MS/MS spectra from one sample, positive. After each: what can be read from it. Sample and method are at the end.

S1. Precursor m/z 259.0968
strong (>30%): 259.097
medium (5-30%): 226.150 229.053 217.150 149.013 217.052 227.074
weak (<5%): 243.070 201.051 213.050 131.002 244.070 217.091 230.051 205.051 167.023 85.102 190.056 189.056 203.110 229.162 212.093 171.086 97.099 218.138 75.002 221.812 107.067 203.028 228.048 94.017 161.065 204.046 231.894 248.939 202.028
Composition C15H15O4+; not identified further. This scan alone may not settle the call. Elutes at 615 s.

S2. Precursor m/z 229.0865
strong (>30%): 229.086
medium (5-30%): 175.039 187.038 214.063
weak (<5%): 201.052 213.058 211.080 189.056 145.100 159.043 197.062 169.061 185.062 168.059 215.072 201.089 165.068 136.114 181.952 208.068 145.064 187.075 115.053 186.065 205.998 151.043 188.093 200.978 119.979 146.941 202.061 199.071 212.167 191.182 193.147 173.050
C14H13O3+; most likely C14H12O3 as [M+H]+. No structure assigned. Elutes at 610 s.
Peaks:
- 229.086 C14H13O3+ precursor
- 215.072 C13H11O3+ (loss of CH2)
- 189.056 C11H9O3+ (loss of C3H4)
- 187.075 C12H11O2+ (loss of C2H2O)
- 187.038 C11H7O3+ (loss of C3H6)
- 175.039 C10H7O3+ (loss of C4H6)
- 165.068 C13H9+ (loss of CH2O2 + H2O)
- 159.043 C10H7O2+ (loss of C4H6O)
- 145.100 C11H13+ (loss of C3O3)
- 145.064 C10H9O+ (loss of C4H4O2)
- 115.053 C9H7+
Structure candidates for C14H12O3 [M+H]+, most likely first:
- 0.18 Seselin, CC1(C)C=Cc2c(ccc3ccc(=O)oc23)O1
- 0.11 Xanthyletin, CC1(C)C=Cc2cc3ccc(=O)oc3cc2O1
- 0.71 not listed

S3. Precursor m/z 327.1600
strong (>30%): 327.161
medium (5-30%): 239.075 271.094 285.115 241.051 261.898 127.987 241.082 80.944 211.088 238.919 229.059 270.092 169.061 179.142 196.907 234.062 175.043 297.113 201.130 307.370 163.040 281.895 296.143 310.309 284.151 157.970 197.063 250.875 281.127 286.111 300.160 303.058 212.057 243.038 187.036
Ion formula probably C20H23O4+. Some main peaks are unassigned, so the spectrum may be mixed. Elutes at 611 s.

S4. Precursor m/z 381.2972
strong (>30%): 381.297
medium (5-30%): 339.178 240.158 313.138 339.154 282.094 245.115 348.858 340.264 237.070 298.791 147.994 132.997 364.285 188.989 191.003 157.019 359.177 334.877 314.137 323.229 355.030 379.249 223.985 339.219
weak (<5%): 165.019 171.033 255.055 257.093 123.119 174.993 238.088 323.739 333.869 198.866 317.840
Ion formula probably C23H41O4+. This scan alone may not settle the call. Elutes at 615 s.

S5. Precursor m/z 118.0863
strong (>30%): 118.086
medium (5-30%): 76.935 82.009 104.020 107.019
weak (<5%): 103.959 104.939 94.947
Ion formula probably C5H12NO2+. Elutes at 632 s.

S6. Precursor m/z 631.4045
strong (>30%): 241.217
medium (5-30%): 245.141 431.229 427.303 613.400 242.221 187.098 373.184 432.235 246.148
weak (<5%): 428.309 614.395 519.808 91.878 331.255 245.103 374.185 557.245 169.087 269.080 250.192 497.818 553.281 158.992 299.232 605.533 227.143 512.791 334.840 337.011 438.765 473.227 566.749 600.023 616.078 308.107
C33H59O11+; most likely C33H58O11 as [M+H]+. No structure assigned. Another ion of the same compound would help confirm this. Elutes at 600 s.
Peaks:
- 431.229 C21H35O9+
- 427.303 C24H43O6+
- 373.184 C18H29O8+
- 241.217 C15H29O2+
- 187.098 C9H15O4+

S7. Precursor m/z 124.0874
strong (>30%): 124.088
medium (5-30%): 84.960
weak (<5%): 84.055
Composition C6H10N3+; not identified further. This scan alone may not settle the call. Elutes at 618 s.

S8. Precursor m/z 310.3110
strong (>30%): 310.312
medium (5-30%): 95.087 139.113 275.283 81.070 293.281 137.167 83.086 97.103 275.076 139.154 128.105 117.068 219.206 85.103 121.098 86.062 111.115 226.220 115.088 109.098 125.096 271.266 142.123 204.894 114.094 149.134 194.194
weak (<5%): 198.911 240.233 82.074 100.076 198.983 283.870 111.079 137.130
Ion formula probably C20H40NO+. Elutes at 626 s.

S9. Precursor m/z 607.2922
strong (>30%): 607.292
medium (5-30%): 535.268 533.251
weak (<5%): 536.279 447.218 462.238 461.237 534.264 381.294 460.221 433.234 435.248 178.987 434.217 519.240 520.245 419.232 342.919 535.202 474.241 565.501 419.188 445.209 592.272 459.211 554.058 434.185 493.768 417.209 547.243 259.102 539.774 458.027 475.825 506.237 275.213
C36H39N4O5+; most likely C36H38N4O5 as [M+H]+. No structure assigned. This scan alone may not settle the call. Elutes at 614 s.
Peaks:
- 607.292 C36H39N4O5+ precursor
- 536.279 C35H38NO4+ (loss of CHN3O)
- 535.268 C33H35N4O3+ (loss of C3H4O2)
- 535.202 C31H27N4O5+ (loss of C5H12)
- 534.264 C35H36NO4+ (loss of CH3N3O)
- 533.251 C33H33N4O3+ (loss of C3H6O2)
- 520.245 C34H34NO4+ (loss of C2H5N3O)
- 519.240 C32H31N4O3+ (loss of C4H8O2)
- 462.238 C27H32N3O4+
- 461.237 C30H29N4O+
- 460.221 C27H30N3O4+
- 445.209 C27H29N2O4+
- 434.185 C28H24N3O2+
- 433.234 C28H33O4+
- 275.213 C17H27N2O+
- 259.102 C9H15N4O5+

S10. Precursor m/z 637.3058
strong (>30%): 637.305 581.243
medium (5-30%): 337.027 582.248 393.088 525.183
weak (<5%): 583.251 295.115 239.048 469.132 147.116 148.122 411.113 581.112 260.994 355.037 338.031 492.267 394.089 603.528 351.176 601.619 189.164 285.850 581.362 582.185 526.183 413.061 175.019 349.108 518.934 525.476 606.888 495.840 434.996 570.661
Ion formula probably C23H46N6NaO13+. This scan alone may not settle the call. Elutes at 599 s.
Peaks:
- 637.305 C23H46N6NaO13+ precursor
- 581.243 C19H38N6NaO13+ (loss of C4H8)
- 147.116 C11H15+

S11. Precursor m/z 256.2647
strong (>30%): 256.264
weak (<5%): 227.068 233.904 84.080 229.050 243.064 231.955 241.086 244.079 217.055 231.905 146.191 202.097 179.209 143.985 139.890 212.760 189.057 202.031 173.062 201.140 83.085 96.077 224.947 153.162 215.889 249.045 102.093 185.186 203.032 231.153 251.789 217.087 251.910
Ion formula probably C16H34NO+. This scan alone may not settle the call. Elutes at 628 s.

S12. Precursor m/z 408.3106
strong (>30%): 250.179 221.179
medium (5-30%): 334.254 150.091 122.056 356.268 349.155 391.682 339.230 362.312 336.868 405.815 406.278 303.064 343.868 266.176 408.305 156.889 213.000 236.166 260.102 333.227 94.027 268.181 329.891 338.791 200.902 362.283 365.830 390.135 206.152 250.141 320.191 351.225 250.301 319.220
Ion formula probably C24H42NO4+. Elutes at 603 s.
Peaks:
- 266.176 C15H24NO3+
- 250.179 C15H24NO2+
- 250.141 C14H20NO3+
- 236.166 C14H22NO2+
- 150.091 C9H12NO+

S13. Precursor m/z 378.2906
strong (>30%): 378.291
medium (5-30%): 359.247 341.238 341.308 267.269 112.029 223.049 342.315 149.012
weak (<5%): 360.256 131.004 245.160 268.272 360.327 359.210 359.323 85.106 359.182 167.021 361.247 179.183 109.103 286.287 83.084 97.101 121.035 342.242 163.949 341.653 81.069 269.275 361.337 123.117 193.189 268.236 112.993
Losses from the precursor: HCl to 342.315. By mass alone: 123.117 C9H15+, 97.101 C7H13+, 83.084 C6H11+. Elutes at 623 s.

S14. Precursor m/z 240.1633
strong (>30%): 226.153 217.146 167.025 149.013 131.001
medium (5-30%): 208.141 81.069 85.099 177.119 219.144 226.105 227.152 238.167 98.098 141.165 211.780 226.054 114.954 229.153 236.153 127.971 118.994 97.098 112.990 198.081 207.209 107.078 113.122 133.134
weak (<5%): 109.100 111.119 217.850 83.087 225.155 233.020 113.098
Not annotated. Elutes at 623 s.

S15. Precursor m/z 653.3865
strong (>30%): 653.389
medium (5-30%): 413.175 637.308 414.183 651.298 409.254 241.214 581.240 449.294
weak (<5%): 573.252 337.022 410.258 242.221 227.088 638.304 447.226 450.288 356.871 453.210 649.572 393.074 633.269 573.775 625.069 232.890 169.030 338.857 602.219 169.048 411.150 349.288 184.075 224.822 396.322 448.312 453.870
Composition C33H58NaO11+; not identified further. This scan alone may not settle the call. Elutes at 600 s.

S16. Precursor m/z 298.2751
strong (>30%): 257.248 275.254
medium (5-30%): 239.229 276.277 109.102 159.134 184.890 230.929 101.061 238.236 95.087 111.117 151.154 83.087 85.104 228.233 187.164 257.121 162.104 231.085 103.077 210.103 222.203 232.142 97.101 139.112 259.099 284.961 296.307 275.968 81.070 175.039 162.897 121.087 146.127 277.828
Ion formula probably C18H36NO2+. Some main peaks are unassigned, so the spectrum may be mixed. Elutes at 605 s.

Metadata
Sample origin: Citrus sinensis
MS platform: maXis 4G
Preparation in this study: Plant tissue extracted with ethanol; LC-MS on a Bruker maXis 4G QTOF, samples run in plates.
Sample metadata: hlb disease rating: 1.5; strain: Hamlin; material: Budwood; health: Survivor; genotype: rootstock: Swingle
Title: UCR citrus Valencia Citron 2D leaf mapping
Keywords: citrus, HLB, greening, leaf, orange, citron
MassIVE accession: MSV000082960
